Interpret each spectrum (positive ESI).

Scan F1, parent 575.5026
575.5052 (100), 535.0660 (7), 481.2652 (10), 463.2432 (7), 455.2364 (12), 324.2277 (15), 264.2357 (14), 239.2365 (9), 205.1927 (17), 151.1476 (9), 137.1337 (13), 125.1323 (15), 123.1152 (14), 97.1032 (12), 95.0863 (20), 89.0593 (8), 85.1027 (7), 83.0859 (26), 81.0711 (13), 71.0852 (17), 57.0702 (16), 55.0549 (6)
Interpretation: The ion is C37H67O4+. Retention time: 13.7 min.

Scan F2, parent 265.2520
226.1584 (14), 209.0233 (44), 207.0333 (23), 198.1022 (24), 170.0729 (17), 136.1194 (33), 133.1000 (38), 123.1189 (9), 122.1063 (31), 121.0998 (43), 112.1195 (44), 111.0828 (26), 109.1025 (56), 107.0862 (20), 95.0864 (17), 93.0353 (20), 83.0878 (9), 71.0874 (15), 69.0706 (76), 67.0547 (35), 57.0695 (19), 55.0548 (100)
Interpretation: The ion is C18H33O+. Retention time: 14.2 min.

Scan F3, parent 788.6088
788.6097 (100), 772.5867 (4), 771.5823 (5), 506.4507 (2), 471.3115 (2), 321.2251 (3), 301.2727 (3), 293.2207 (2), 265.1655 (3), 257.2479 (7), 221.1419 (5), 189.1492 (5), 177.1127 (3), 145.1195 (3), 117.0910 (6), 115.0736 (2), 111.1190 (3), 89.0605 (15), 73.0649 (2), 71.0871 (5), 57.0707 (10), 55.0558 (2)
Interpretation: Ion C40H86NO13+, likely [M+NH4]+ of C40H82O13; structure open. Retention time: 13.8 min.
Candidates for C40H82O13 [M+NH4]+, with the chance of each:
45% CCCCCCCCCCCCCCCCOCCOCCOCCOCCOCCOCCOCCOCCOCCOCCOCCOCCO
9% CCCCCCCCCCCCOCCOCCOCCOCCOCCOCCOCCOCCOCCOCCOCCOCCOCCCC
4% CCCCCCCCOCCOCCOCCOCCOCCOCCOCCOCCOCCOCCOCCOCCOCCCCCCCC
42% none of these
Peak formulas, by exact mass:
57.0707 = C4H9+
73.0649 = C4H9O+
89.0605 = C4H9O2+
117.0910 = C6H13O2+
177.1127 = C8H17O4+
189.1492 = C10H21O3+
257.2479 = C16H33O2+
301.2727 = C18H37O3+
771.5823 = C40H83O13+ loss of NH3
788.6097 = C40H86NO13+ (precursor)

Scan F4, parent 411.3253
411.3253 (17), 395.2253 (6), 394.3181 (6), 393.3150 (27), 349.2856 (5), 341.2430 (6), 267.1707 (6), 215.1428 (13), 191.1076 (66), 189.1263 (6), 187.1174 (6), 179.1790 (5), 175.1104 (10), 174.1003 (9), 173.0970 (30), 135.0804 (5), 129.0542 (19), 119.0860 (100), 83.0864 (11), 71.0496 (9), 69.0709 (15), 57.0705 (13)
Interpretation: The ion is C28H43O2+. Retention time: 13.9 min.
Candidates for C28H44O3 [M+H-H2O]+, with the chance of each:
30% Ergosterol peroxide, CC(C)C(C)C=CC(C)C1CCC2C1(C)CCC1C23C=CC2(CC(O)CCC12C)OO3
6% 3beta,5alpha-dihydroxyergosta-7,22-dien-6-one, CC(C)C(C)C=CC(C)C1CCC2C3=CC(=O)C4(O)CC(O)CCC4(C)C3CCC21C
64% none of these
Peak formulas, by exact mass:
57.0705 = C4H9+
71.0496 = C4H7O+
83.0864 = C6H11+
119.0860 = C9H11+
135.0804 = C9H11O+
179.1790 = C13H23+
189.1263 = C13H17O+
215.1428 = C15H19O+ loss of C13H24O
393.3150 = C28H41O+ loss of H2O
411.3253 = C28H43O2+ (precursor)

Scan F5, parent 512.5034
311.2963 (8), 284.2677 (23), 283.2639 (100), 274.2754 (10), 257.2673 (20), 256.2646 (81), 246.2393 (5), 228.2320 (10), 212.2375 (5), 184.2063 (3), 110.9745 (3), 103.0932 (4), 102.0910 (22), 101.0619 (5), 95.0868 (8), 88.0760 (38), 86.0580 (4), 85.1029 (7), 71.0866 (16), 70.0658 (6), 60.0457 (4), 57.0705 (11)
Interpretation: Best ion formula, uncertain: C32H66NO3+. This scan alone may not settle the call. Retention time: 14.2 min.

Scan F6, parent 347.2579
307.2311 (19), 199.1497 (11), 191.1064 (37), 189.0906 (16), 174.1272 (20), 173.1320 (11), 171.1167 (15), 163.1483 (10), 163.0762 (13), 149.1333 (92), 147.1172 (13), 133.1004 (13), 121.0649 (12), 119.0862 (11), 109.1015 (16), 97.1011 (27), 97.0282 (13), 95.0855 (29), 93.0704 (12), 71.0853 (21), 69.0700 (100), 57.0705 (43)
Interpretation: Best ion formula, uncertain: C22H35O3+. Retention time: 14.1 min.
Peak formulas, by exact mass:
57.0705 = C4H9+
69.0700 = C5H9+
71.0853 = C5H11+
93.0704 = C7H9+
95.0855 = C7H11+
97.0282 = C5H5O2+
97.1011 = C7H13+
109.1015 = C8H13+
119.0862 = C9H11+
121.0649 = C8H9O+
133.1004 = C10H13+
147.1172 = C11H15+
149.1333 = C11H17+ loss of C11H18O3
163.1483 = C12H19+ loss of C10H16O3
171.1167 = C13H15+ loss of C9H20O3
173.1320 = C13H17+ loss of C9H18O3
189.0906 = C12H13O2+ loss of C10H22O
191.1064 = C12H15O2+ loss of C10H20O

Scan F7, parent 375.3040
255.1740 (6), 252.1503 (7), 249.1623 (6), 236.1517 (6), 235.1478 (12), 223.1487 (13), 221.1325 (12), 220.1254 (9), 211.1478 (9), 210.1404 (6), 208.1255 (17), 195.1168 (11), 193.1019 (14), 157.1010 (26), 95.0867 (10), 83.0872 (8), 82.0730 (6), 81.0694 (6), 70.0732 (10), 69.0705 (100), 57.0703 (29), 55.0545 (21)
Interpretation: Best ion formula, uncertain: C28H39+. The call may need more than this one scan. Retention time: 14.5 min.
Peak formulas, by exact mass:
55.0545 = C4H7+
57.0703 = C4H9+
69.0705 = C5H9+
81.0694 = C6H9+
157.1010 = C12H13+
193.1019 = C15H13+ loss of C13H26
195.1168 = C15H15+ loss of C13H24
211.1478 = C16H19+ loss of C12H20
221.1325 = C17H17+ loss of C11H22
223.1487 = C17H19+ loss of C11H20
235.1478 = C18H19+ loss of C10H20

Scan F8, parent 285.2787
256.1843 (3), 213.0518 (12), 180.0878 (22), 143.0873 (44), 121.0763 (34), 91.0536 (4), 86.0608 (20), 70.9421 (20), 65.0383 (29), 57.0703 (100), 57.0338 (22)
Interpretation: Best ion formula, uncertain: C18H37O2+. Much of the strong signal is not assigned to this ion. Retention time: 14.3 min.

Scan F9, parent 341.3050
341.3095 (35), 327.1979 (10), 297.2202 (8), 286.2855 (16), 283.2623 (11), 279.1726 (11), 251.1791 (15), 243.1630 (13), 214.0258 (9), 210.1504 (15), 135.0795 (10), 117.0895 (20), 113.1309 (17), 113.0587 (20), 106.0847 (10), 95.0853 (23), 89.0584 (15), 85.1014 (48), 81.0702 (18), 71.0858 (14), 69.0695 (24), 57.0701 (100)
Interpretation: Best ion formula, uncertain: C21H41O3+. Retention time: 14.1 min.
Peak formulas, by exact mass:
57.0701 = C4H9+
69.0695 = C5H9+
71.0858 = C5H11+
81.0702 = C6H9+
85.1014 = C6H13+
95.0853 = C7H11+
113.0587 = C6H9O2+
135.0795 = C9H11O+
283.2623 = C18H35O2+ loss of C3H6O

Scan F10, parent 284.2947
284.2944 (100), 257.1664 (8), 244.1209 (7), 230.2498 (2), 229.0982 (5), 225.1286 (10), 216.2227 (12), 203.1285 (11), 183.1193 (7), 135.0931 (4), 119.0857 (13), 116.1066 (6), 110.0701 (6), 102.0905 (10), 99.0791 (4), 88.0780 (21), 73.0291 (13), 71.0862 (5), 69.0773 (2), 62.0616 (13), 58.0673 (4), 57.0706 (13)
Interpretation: The ion is C18H38NO+. This scan alone may not settle the call. Retention time: 14.0 min.

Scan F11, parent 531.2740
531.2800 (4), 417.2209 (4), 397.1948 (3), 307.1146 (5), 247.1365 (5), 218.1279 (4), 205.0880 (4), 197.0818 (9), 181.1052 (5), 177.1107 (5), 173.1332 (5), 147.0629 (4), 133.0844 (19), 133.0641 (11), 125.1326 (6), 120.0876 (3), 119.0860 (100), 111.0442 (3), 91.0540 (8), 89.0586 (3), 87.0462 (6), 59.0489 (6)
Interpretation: Fragments with one fitting formula: 133.0641 C9H9O+, 125.1326 C9H17+, 91.0540 C7H7+, 59.0489 C3H7O+. Retention time: 14.0 min.

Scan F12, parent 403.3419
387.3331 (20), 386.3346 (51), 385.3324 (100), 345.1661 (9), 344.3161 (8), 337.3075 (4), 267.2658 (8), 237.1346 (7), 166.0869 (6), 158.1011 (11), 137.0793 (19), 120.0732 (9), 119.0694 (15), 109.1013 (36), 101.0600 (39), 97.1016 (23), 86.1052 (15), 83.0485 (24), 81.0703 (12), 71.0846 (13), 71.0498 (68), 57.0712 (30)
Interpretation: Best ion formula, uncertain: C23H47O5+. This scan alone may not settle the call. Retention time: 13.7 min.

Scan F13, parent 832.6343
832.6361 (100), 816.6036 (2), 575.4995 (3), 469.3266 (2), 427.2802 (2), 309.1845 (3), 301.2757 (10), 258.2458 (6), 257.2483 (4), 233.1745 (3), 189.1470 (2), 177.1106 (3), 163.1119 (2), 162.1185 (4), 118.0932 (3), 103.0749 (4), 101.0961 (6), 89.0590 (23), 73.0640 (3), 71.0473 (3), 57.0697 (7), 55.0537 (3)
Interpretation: Best ion formula, uncertain: C42H90NO14+. This scan alone may not settle the call. Retention time: 13.7 min.
Peak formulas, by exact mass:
55.0537 = C4H7+
57.0697 = C4H9+
73.0640 = C4H9O+
89.0590 = C4H9O2+
101.0961 = C6H13O+
103.0749 = C5H11O2+
163.1119 = C11H15O+
233.1745 = C12H25O4+
301.2757 = C21H35N+•
309.1845 = C21H25O2+
816.6036 = C41H86NO14+ loss of CH4
832.6361 = C42H90NO14+ (precursor)

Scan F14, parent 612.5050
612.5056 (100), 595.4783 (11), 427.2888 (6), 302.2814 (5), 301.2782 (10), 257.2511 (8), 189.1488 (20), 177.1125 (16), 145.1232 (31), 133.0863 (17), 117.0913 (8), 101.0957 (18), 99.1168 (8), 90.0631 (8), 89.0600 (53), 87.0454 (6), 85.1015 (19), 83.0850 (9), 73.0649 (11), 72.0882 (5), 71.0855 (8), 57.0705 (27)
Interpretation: [M+NH4]+ of C32H66O9; a weak lead is CCCCCCCCCCCCOCCOCCOCCOCCOCCOCCOCCOCCOCCCC or something close to it. Retention time: 14.5 min.
Candidates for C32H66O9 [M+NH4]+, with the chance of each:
62% CCCCCCCCCCCCOCCOCCOCCOCCOCCOCCOCCOCCOCCCC
4% CCCCCCCCCCCCCCCCOCCOCCOCCOCCOCCOCCOCCOCCO
34% none of these
Peak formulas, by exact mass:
57.0705 = C4H9+
71.0855 = C5H11+
73.0649 = C4H9O+
83.0850 = C6H11+
85.1015 = C6H13+
99.1168 = C7H15+
101.0957 = C6H13O+
117.0913 = C6H13O2+
189.1488 = C10H21O3+
427.2888 = C20H43O9+ loss of C12H27N
595.4783 = C32H67O9+ loss of NH3
612.5056 = C32H70NO9+ (precursor)

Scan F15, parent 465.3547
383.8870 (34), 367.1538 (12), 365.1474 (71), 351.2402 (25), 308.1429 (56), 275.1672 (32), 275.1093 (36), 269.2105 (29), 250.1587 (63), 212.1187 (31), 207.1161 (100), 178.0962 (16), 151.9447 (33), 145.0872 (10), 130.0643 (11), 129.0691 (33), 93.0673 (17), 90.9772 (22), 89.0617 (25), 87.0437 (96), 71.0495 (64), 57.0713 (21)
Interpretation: The ion is C26H50NaO5+. Another ion of the same compound would help confirm this. Retention time: 14.5 min.

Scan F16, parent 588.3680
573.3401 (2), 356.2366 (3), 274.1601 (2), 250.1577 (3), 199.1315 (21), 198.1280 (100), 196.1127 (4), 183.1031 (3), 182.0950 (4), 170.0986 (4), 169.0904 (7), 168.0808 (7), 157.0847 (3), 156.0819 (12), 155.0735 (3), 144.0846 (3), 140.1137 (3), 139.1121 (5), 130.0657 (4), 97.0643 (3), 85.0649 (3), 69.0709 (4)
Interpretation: Best ion formula, uncertain: C37H50NO5+. This scan alone may not settle the call. Retention time: 14.1 min.
Candidates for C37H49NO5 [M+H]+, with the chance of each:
13% terpendole L, CC(C)=CCc1cccc2[nH]c3c(c12)CC1CCC2(O)C45OC4C4OC(C=C(C)C)OC(C)(C)C4OC5CCC2(C)C31C
7% Tolypocladin L, CC(C)=CCc1ccc2c3c([nH]c2c1)C1(C)C(CCC2(O)C45OC4C4OC(C=C(C)C)OC(C)(C)C4OC5CCC12C)C3
80% none of these
Peak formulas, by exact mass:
139.1121 = C9H15O+
168.0808 = C12H10N+
198.1280 = C14H16N+

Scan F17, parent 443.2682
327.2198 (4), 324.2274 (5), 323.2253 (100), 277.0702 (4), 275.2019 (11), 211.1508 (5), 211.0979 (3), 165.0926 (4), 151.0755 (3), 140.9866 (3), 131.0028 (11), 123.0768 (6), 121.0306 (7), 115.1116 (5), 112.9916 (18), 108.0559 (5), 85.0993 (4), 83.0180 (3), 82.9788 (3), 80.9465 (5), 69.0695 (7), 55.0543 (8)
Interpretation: Ranked ion formulas (unconfirmed): C21H39N4O4S+ (score 0.10, explains 71%). Fragments with one fitting formula: 69.0695 C5H9+, 55.0543 C4H7+. Retention time: 14.4 min.

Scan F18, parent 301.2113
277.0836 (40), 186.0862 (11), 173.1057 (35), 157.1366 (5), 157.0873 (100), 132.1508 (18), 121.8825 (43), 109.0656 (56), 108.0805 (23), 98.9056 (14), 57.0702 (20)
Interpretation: Fragments with one fitting formula: 108.0805 C7H10N+, 57.0702 C4H9+. Retention time: 13.9 min.

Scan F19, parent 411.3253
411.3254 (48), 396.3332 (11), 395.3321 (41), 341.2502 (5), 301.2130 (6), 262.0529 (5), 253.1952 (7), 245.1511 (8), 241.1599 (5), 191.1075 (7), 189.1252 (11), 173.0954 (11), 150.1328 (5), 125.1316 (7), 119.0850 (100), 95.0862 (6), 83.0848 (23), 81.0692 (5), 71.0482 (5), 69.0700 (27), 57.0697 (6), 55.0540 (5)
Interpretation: Ion C28H43O2+, likely [M+H]+ of C28H42O2; structure open. Retention time: 14.4 min.
Candidates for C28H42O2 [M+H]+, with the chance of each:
20% 2,6-ditert-butyl-4-(3,5-ditert-butyl-4-hydroxyphenyl)phenol, CC(C)(C)c1cc(-c2cc(C(C)(C)C)c(O)c(C(C)(C)C)c2)cc(C(C)(C)C)c1O
4% 2,4-ditert-butyl-6-(3,5-ditert-butyl-2-hydroxyphenyl)phenol, CC(C)(C)c1cc(-c2cc(C(C)(C)C)cc(C(C)(C)C)c2O)c(O)c(C(C)(C)C)c1
76% none of these
Peak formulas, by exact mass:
55.0540 = C4H7+
57.0697 = C4H9+
69.0700 = C5H9+
71.0482 = C4H7O+
81.0692 = C6H9+
83.0848 = C6H11+
95.0862 = C7H11+
119.0850 = C9H11+
125.1316 = C9H17+
173.0954 = C12H13O+
253.1952 = C19H25+ loss of C9H18O2
411.3254 = C28H43O2+ (precursor)

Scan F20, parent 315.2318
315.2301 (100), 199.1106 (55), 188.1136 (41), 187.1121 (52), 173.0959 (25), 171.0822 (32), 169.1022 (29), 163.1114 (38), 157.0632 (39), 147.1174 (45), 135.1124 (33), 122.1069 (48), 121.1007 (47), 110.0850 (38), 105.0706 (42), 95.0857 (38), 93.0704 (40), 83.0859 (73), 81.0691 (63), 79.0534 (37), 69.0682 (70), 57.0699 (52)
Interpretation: Best ion formula, uncertain: C21H31O2+. This scan alone may not settle the call. Retention time: 14.5 min.
Peak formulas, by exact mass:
57.0699 = C4H9+
79.0534 = C6H7+
81.0691 = C6H9+
83.0859 = C6H11+
93.0704 = C7H9+
95.0857 = C7H11+
105.0706 = C8H9+
121.1007 = C9H13+ loss of C12H18O2
147.1174 = C11H15+ loss of C10H16O2
163.1114 = C11H15O+ loss of C10H16O
173.0959 = C12H13O+ loss of C9H18O
187.1121 = C13H15O+ loss of C8H16O
199.1106 = C14H15O+ loss of C7H16O
315.2301 = C21H31O2+ (precursor)

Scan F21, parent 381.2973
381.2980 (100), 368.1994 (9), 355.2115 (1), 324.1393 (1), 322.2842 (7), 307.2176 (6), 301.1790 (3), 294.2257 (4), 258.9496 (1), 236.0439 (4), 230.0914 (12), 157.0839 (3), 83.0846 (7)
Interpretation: Best ion formula, uncertain: C21H42NaO4+. This scan alone may not settle the call. Retention time: 14.3 min.

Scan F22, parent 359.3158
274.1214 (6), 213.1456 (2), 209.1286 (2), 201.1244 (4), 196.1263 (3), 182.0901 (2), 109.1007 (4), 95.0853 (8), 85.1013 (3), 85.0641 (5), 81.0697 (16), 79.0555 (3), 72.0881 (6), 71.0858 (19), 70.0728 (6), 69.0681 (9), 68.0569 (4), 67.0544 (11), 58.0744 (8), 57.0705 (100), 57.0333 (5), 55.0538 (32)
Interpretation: Tentatively the lipid MG 18:0 (C21H42O4, [M+H]+). Retention time: 14.4 min.
Peak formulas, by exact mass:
55.0538 = C4H7+
57.0333 = C3H5O+
57.0705 = C4H9+
67.0544 = C5H7+
71.0858 = C5H11+
81.0697 = C6H9+
85.0641 = C5H9O+
95.0853 = C7H11+

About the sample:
Species: Tolypocladium inflatum
Instrument: 6545 Q-TOF LC/MS
Preparation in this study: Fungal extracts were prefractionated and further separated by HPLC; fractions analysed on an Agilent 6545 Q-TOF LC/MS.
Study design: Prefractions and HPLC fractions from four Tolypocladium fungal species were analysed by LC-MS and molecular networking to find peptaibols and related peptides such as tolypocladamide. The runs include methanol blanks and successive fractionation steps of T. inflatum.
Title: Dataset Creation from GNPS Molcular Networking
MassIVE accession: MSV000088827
